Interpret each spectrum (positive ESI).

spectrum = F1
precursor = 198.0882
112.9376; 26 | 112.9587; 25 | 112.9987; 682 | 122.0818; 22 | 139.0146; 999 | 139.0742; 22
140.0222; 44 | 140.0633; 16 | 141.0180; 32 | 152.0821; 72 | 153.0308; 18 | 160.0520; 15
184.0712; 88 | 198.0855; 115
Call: Candidate ion formulas, none certain: C6H17NO4P+ 0.50; C8H12N3O3+ 0.14. Losses from the precursor: C3H9N to 139.0146. Retention 0.3 min.

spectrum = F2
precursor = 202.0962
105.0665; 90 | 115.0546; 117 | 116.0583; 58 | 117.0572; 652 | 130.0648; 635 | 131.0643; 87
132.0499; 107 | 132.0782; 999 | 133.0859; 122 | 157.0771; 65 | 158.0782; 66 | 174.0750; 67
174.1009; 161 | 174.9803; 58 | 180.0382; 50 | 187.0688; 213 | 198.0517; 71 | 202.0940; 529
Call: Losses from the precursor: CO to 174.1009. Fragments with one fitting formula: 115.0546 C9H7+. Retention 2.7 min.

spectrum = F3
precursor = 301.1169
162.0574; 247 | 198.0789; 223 | 200.1047; 268 | 212.0905; 390 [C10H14NO4+] | 213.1031; 772 [C13H13N2O+] | 225.0678; 259
226.0720; 688 | 227.0792; 174 [C13H11N2O2+] | 227.1192; 291 [C14H15N2O+] | 228.0927; 259 | 229.0968; 391 [C13H13N2O2+] | 240.0861; 418
241.0957; 999 [C14H13N2O2+] | 242.0981; 295 | 255.1106; 531 [C15H15N2O2+] | 256.0954; 937 [C15H14NO3+] | 257.1028; 177 | 283.1082; 215 [C16H15N2O3+]
Call: C16H17N2O4+; most likely C16H16N2O4 as [M+H]+. No structure assigned. Retention 3.3 min.

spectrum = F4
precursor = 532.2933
126.0195; 930 [C5H4NO3+] | 133.0997; 244 [C10H13+] | 157.0974; 263 | 159.1174; 279 [C12H15+] | 161.1298; 546 | 173.1324; 249 [C13H17+]
185.1332; 304 [C14H17+] | 197.1368; 199 [C12H21S+] | 199.1468; 999 [C15H19+] | 206.0474; 154 [C7H12NO4S+] | 213.1577; 308 | 224.0592; 415 [C7H14NO5S+]
253.1916; 275 | 307.2403; 390 [C23H31+] | 335.2349; 334 [C24H31O+] | 460.2516; 214 [C26H38NO4S+] | 478.2577; 872 | 479.2688; 325 [C23H43O8S+]
Call: C26H46NO8S+; most likely C26H45NO8S as [M+H]+. No structure assigned. Likely class: Steroids and steroid derivatives. A better scan would help confirm this. Retention 3.6 min.
Candidates for C26H45NO8S [M+H]+, with the chance of each: CC(CC(O)C(=O)NCCS(=O)(=O)O)C1CC(O)C2C3C(O)CC4CC(O)CCC4(C)C3CCC12C, p=11%; CC(CC(O)C(=O)NCCS(=O)(=O)O)C1CCC2C3C(O)C(O)C4CC(O)CCC4(C)C3CCC12C (in silico), p=3%; not listed, p=86%

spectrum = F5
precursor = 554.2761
126.0218; 91 [C2H8NO3S+] | 148.0032; 999 | 149.9986; 92 [C5H5NNaOS+] | 357.2064; 50 | 375.2361; 80 | 411.2419; 146 [C19H39O7S+]
412.2439; 130 | 482.2325; 314 | 483.2401; 112 | 484.2374; 70 | 500.2395; 160 | 518.2491; 219
519.2393; 79 | 536.1472; 50 | 536.2471; 194 | 537.2562; 109 | 538.2621; 65 | 554.2762; 80 [C26H45NNaO8S+ precursor]
Call: Best ion formula, uncertain: C26H45NNaO8S+. Likely class: Steroids and steroid derivatives. Retention 3.7 min.

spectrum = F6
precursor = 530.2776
126.0205; 486 [C2H8NO3S+] | 159.1160; 174 [C12H15+] | 197.1325; 169 [C15H17+] | 208.0625; 173 [C7H14NO4S+] | 224.0556; 217 [C10H10NO5+] | 234.0758; 163 [C12H12NO4+]
262.0728; 123 | 305.2228; 189 | 323.2387; 153 | 333.2218; 279 | 341.2450; 146 [C23H33O2+] | 351.2282; 138 [C24H31O2+]
458.2329; 308 [C26H36NO4S+] | 476.2451; 999 [C26H38NO5S+] | 477.2496; 317 | 492.2489; 131 | 494.2546; 708 [C26H40NO6S+] | 495.2609; 258
Call: C26H44NO8S+; most likely C26H43NO8S as [M+H]+. No structure assigned. Likely class: Steroids and steroid derivatives. Retention 3.7 min.
Candidates for C26H43NO8S [M+H]+, with the chance of each: CC(C=CC(=O)NCCS(=O)(=O)O)C1CCC2C3C(O)C(O)C4CC(O)CCC4(C)C3CC(O)C12C, p=21%; CC(CC(O)C(=O)NCCS(=O)(=O)O)C1C=CC2C3C(O)CC4CC(O)CCC4(C)C3CC(O)C12C (in silico), p=8%; not listed, p=71%

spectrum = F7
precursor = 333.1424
123.1171; 73 [C9H15+] | 149.0594; 106 [C9H9O2+] | 181.9779; 104 | 198.0952; 123 | 201.1605; 87 | 210.0888; 120
212.0947; 128 | 213.0990; 199 | 226.0753; 433 | 227.0895; 78 [C11H15O5+] | 227.1160; 198 [C14H15N2O+] | 240.0873; 173 [C11H14NO5+]
241.0547; 193 | 241.0963; 999 [C14H13N2O2+] | 242.0991; 148 | 255.1114; 198 [C15H15N2O2+] | 257.1297; 77 [C15H17N2O2+] | 283.1045; 199
Call: Best ion formula, uncertain: C17H21N2O5+. Another ion of the same compound would help confirm this. Retention 3.7 min.

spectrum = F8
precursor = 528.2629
126.0201; 679 | 159.1160; 365 [C12H15+] | 208.0633; 381 [C7H14NO4S+] | 211.1510; 218 [C13H23S+] | 218.0493; 197 [C8H12NO4S+] | 224.0602; 419 [C7H14NO5S+]
236.0558; 644 [C11H10NO5+] | 298.1019; 187 | 305.2248; 311 [C23H29+] | 323.2368; 296 | 333.2204; 473 [C24H29O+] | 351.2284; 563 [C24H31O2+]
369.2386; 298 [C24H33O3+] | 458.2392; 196 | 476.2456; 999 | 494.2540; 627 | 495.2513; 213 | 512.2673; 407
Call: Best ion formula, uncertain: C26H42NO8S+. A better scan would help confirm this. Retention 3.8 min.

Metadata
Source given for the study: animalia
MS platform: maXis
Preparation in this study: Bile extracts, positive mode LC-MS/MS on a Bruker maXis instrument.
Material: bile
Method: positive mode LC-MS/MS, maXis
Project: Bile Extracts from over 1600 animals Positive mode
Tags: Bile Acids, Animals, Bile Salts
Repository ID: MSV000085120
